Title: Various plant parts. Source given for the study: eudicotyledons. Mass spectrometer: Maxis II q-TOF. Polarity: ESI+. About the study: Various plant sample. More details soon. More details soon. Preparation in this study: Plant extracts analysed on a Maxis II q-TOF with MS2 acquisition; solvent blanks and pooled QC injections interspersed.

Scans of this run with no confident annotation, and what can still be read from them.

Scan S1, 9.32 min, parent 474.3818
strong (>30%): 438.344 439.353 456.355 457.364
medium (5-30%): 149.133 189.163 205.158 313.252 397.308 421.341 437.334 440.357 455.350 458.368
No annotation.

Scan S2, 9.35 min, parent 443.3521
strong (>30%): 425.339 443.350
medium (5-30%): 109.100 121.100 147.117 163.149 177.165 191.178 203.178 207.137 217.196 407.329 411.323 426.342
Ion formula C29H47O3+; adduct and structure open.

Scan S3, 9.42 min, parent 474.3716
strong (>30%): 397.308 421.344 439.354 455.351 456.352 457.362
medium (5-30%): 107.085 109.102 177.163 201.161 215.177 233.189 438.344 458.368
Low-mass fragments fit 109.102 C8H13+, 107.085 C8H11+.

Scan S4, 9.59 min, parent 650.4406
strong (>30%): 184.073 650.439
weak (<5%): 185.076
A weak lead: PC 25:1;O, C33H64NO9P, [M+H]+.
Assigned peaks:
- 650.439 = C33H65NO9P+ (precursor)
- 184.073 = C5H15NO4P+

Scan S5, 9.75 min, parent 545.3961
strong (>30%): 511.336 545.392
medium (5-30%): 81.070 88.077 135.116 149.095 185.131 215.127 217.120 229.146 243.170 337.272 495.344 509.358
Ion formula probably C32H53N2O5+. Another ion of the same compound would help confirm this.

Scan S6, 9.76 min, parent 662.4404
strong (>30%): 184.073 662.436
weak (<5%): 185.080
Probably PS O-28:2, C34H64NO9P, as [M+H]+.
Assigned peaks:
- 662.436 = C34H65NO9P+ (precursor)
- 184.073 = C5H15NO4P+

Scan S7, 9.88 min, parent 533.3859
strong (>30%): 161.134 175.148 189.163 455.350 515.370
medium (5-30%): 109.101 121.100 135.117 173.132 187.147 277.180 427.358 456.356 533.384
Ion formula probably C32H53O6+.
Assigned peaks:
- 533.384 = C32H53O6+ (precursor)
- 455.350 = C30H47O3+
- 427.358 = C29H47O2+
- 277.180 = C17H25O3+
- 189.163 = C14H21+
- 187.147 = C14H19+
- 173.132 = C13H17+
- 109.101 = C8H13+

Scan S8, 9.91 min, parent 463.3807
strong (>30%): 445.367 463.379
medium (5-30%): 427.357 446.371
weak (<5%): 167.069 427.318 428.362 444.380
Ion formula probably C29H51O4+. Another ion of the same compound would help confirm this.
Assigned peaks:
- 463.379 = C29H51O4+ (precursor)
- 445.367 = C29H49O3+
- 427.357 = C29H47O2+

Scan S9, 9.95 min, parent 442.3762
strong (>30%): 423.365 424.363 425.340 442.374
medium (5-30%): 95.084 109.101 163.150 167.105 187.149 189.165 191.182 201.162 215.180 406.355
Ion formula C30H49O2+; adduct and structure open. What was isolated is the M+1 isotope of that ion.

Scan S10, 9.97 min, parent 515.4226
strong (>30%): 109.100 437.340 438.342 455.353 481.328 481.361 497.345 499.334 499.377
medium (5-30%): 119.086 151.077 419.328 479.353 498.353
Ion formula probably C32H55N2O3+. Another ion of the same compound would help confirm this.

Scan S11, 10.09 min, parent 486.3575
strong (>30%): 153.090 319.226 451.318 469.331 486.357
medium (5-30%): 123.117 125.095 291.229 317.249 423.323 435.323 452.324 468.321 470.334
Ion formula probably C30H48NO4+.
Assigned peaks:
- 486.357 = C30H48NO4+ (precursor)
- 469.331 = C30H45O4+
- 451.318 = C30H43O3+
- 423.323 = C29H43O2+
- 319.226 = C20H31O3+
- 317.249 = C21H33O2+
- 153.090 = C9H13O2+
- 125.095 = C8H13O+
Structure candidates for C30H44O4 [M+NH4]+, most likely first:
- Ganoderic acid dm, CC(=CCCC(C)C1CCC2(C)C3=C(CCC12C)C1(C)CCC(=O)C(C)(C)C1CC3=O)C(=O)O, p=0.13
- C=C(C)C1CCC2C(=CC3C(=C)C(C(C)CCC=C(C)C(=O)O)CCC32C)C1(C)CCC(=O)O, p=0.09
- Meliasenin B, CC(C)=CCCC1C(=O)OC2CC3(C)C4=CC(=O)C5C(C)(C)C(O)CCC5(C)C4CCC3(C)C21, p=0.03
- other, p=0.75

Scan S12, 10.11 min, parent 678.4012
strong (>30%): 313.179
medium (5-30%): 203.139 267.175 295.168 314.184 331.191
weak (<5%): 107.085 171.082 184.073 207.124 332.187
Ion formula probably C40H56NO8+.
Assigned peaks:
- 331.191 = C20H27O4+
- 313.179 = C20H25O3+
- 295.168 = C20H23O2+
- 267.175 = C19H23O+

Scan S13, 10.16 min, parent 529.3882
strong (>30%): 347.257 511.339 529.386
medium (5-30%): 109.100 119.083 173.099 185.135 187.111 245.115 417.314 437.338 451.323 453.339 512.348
Ion formula probably C33H53O5+.

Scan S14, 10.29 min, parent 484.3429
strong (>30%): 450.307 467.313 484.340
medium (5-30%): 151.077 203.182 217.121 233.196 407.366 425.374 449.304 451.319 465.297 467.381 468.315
Ion formula probably C30H46NO4+.

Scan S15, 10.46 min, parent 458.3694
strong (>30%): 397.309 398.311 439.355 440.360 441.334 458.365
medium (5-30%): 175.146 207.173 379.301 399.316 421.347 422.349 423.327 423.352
Ion formula probably C30H49O3+. What was isolated is the M+1 isotope of that ion.
